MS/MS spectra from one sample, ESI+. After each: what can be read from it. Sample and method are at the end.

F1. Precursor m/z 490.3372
88.112 100
246.134 100 C11H20NO5+
89.060 57 C4H9O2+
133.086 55 C6H13O3+
123.116 38 C9H15+
113.059 36 C6H9O2+
103.075 30 C5H11O2+
55.062 28
99.044 26 C5H7O2+
56.054 24
Which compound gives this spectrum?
Ion formula probably C25H48NO8+. The call may need more than this one scan. Estimated probability 0.72. The spectrum may be mixed. Retention time: 39 s. Collision energy 30.

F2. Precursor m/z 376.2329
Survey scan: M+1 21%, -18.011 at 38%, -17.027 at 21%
99.044 100 C5H7O2+
88.112 63 C5H14N+
198.125 56
113.059 56 C6H9O2+
243.086 55
97.065 46 C6H9O+
115.076 44 C6H11O2+
131.069 40 C6H11O3+
74.097 39 C4H12N+
319.785 34
101.060 34 C5H9O2+
137.097 30
Best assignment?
Ion formula probably C18H34NO7+. This scan alone may not settle the call. Estimated probability 0.88. Retention time: 39 s. Collision energy 30.

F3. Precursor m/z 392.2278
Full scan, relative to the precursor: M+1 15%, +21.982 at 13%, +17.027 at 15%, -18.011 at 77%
113.059 100 C6H9O2+
88.112 92
97.065 89 C6H9O+
99.044 58 C5H7O2+
169.086 42 C9H13O3+
343.792 33
301.910 32
386.215 32
90.896 32
287.166 30
What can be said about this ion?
Composition C18H34NO8+; not identified further. This scan alone may not settle the call. Estimated probability 0.97. Retention time: 39 s. Collision energy 30.

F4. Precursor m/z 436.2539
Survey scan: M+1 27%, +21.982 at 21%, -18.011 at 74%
97.065 100 C6H9O+
99.044 70 C5H7O2+
113.060 57 C6H9O2+
208.957 47
50.066 42
53.000 41
What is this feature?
Ion formula probably C20H38NO9+. This scan alone may not settle the call. Estimated probability 0.87. Retention time: 39 s. Collision energy 30.

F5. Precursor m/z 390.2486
390.248 100 C19H36NO7+ (precursor)
88.112 50 C5H14N+
102.091 41 C5H12NO+
113.060 37 C6H9O2+
89.060 26 C4H9O2+
99.044 25 C5H7O2+
169.086 25 C9H13O3+
109.065 25 C7H9O+
149.024 24
159.065 24 C7H11O4+
258.133 24 C12H20NO5+
130.942 21
51.061 21
334.939 19
Best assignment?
Ion formula probably C19H36NO7+. This scan alone may not settle the call. Estimated probability 0.77. The spectrum may be mixed. Retention time: 39 s. Collision energy 30.

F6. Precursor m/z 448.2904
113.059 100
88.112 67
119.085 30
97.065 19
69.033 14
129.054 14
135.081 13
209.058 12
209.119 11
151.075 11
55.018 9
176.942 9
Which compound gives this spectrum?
Tentative formulas, best first: C22H42NO8+ 0.88. Assuming C22H42NO8+: peaks explained: 151.075 C9H11O2+, 135.081 C9H11O+, 129.054 C6H9O3+, 119.085 C9H11+, 113.059 C6H9O2+, 97.065 C6H9O+, 69.033 C4H5O+, 55.018 C3H3O+. The spectrum may be mixed. Retention time: 39 s. Collision energy 30.

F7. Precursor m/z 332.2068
113.060 100 C6H9O2+
169.086 63 C9H13O3+
88.112 51 C5H14N+
102.128 37 C6H16N+
101.060 26 C5H9O2+
266.829 25
226.135 25
97.065 24 C6H9O+
227.921 22
Annotation?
Ion formula probably C16H30NO6+. This scan alone may not settle the call. Estimated probability 0.88. The spectrum may be mixed. Retention time: 39 s. Collision energy 30.

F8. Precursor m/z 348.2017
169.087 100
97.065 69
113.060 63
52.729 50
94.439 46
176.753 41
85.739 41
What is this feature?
Ion formula probably C16H30NO7+. This scan alone may not settle the call. The spectrum may be mixed. Retention time: 39 s. Collision energy 30.

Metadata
MS platform: Thermo Orbitrap ID-X Tribrid
Method: positive mode lipidomics, C18
Run type: pooled QC
Sample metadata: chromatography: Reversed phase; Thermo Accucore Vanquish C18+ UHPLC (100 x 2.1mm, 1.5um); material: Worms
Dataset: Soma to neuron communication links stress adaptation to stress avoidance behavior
